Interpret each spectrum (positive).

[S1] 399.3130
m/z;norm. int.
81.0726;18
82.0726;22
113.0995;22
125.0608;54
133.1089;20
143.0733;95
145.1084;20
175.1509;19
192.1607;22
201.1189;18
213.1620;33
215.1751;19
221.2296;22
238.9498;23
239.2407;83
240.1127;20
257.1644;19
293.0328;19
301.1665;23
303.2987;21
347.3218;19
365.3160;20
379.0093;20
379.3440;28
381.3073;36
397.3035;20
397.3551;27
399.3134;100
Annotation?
Tentative composition C23H43O5+. Much of the strong signal is not assigned to this ion. Elutes at 7.8 min.

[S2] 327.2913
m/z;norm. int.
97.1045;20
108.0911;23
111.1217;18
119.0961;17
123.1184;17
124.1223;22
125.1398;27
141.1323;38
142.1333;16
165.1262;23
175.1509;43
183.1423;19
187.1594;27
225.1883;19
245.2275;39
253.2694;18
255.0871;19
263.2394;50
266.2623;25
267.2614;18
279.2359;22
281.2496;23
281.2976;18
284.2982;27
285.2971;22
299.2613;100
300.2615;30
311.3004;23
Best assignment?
Tentative composition C20H39O3+. Much of the strong signal is not assigned to this ion. Elutes at 7.8 min.

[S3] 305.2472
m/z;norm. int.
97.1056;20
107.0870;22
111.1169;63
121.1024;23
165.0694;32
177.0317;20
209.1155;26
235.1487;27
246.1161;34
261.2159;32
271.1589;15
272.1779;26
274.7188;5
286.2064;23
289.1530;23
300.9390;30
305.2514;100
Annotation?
Low-mass fragments fit 111.1169 C8H15+, 107.0870 C8H11+. Formula: undetermined. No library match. Elutes at 7.8 min.

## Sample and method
Sample origin: Homo sapiens
Instrument: maXis
Preparation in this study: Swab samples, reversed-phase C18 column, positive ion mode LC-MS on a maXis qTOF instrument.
Method: C18 column, positive mode, maXis
Material: swab, ear
Study: Surferbiome Morocco
